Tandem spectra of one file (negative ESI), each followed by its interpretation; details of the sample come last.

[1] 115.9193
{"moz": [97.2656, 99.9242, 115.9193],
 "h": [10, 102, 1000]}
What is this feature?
Likely inorganic or metal-containing ion. A better scan would help confirm this. RT = 10.0 min CE 21.5.

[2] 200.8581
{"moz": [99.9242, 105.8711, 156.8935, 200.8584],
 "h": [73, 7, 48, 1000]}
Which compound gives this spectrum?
Likely inorganic or metal-containing ion. A better scan would help confirm this. RT = 10.0 min CE 21.5.

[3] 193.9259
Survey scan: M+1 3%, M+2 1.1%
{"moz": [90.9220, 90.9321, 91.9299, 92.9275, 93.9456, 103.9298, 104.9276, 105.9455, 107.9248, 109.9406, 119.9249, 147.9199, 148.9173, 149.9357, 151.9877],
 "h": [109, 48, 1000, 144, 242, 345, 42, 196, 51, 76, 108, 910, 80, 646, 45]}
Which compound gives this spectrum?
Likely inorganic or metal-containing ion. RT = 10.0 min CE 21.5.

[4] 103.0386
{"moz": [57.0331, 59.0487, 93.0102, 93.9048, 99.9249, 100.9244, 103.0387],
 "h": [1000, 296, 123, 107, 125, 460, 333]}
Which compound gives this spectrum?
Mass differences fit CO2 to 59.0487, CH2O2 to 57.0331. No formula scored well. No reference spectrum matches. RT = 10.0 min CE 21.5.

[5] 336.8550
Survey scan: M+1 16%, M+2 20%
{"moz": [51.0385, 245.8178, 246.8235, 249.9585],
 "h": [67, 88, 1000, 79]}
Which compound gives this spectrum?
Likely inorganic or metal-containing ion. A better scan would help confirm this. RT = 10.0 min CE 21.5.

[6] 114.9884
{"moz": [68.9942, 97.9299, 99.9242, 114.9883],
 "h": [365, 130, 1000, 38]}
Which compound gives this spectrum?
Likely inorganic or metal-containing ion. A better scan would help confirm this. The spectrum may be mixed. RT = 10.0 min CE 21.5.

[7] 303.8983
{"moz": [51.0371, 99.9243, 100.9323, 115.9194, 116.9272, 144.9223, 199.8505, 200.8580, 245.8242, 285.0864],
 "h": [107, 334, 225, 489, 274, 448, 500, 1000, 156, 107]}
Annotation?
Likely inorganic or metal-containing ion. RT = 10.0 min CE 21.5.

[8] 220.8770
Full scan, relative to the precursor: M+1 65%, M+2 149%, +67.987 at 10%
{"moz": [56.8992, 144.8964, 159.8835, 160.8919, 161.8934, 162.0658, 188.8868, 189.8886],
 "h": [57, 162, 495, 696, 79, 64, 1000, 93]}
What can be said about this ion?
Likely inorganic or metal-containing ion. RT = 10.0 min CE 21.5.

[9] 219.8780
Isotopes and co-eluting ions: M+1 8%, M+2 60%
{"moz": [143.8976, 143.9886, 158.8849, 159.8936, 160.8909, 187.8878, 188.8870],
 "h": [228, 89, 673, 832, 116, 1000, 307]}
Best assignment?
Likely inorganic or metal-containing ion. RT = 10.0 min CE 21.5.

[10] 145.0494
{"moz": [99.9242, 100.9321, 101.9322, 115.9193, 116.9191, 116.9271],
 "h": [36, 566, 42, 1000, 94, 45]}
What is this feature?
Likely inorganic or metal-containing ion. The spectrum may be mixed. RT = 10.0 min CE 21.5.

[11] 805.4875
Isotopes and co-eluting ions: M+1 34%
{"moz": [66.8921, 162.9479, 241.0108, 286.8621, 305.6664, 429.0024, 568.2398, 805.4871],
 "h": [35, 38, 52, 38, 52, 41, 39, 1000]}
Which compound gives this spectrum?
Likely formula C41H75O13P ([M-H]-, ion C41H74O13P-). RT = 10.0 min CE 21.5.

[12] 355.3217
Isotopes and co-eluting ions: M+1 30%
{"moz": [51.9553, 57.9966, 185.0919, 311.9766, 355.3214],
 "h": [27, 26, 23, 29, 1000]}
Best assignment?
The ion is C22H43O3-. A better scan would help confirm this. RT = 10.0 min CE 21.5.

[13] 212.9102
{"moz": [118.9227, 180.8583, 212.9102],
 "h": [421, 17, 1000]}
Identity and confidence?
Likely inorganic or metal-containing ion. RT = 10.0 min CE 21.5.

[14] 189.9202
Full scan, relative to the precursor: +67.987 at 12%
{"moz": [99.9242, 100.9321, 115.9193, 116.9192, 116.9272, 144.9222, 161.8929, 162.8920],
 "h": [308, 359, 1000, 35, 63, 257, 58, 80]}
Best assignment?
Likely inorganic or metal-containing ion. RT = 10.0 min CE 21.5.

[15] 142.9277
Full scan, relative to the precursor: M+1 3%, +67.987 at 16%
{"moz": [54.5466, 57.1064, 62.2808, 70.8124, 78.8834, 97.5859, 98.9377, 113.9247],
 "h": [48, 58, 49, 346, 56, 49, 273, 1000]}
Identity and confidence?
Likely inorganic or metal-containing ion. A better scan would help confirm this. RT = 10.0 min CE 21.5.

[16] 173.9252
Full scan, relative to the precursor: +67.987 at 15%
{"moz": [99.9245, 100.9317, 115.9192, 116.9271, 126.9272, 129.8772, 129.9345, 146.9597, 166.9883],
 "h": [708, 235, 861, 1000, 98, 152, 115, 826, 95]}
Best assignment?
Likely inorganic or metal-containing ion. RT = 10.0 min CE 21.5.

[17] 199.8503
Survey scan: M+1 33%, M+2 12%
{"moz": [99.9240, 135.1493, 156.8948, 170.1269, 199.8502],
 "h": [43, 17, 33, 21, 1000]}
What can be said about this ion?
Likely inorganic or metal-containing ion. A better scan would help confirm this. RT = 10.0 min CE 21.5.

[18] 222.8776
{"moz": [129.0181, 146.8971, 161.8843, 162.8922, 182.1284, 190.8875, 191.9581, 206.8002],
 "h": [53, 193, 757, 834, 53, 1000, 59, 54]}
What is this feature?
Likely inorganic or metal-containing ion. RT = 10.1 min CE 21.5.

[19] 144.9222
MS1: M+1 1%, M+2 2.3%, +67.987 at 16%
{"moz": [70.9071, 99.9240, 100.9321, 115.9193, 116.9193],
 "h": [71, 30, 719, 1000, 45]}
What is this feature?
Likely inorganic or metal-containing ion. RT = 10.1 min CE 21.5.

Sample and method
Organism or sample type: Solanum lycopersicum
MS platform: Thermo Q Exactive Plus Orbitrap
Method: C30 reversed phase, negative mode
Material: roots
Treatment: hypoxia (48 h waterlogging)
Extract: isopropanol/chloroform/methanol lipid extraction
Strain: Moneymaker
This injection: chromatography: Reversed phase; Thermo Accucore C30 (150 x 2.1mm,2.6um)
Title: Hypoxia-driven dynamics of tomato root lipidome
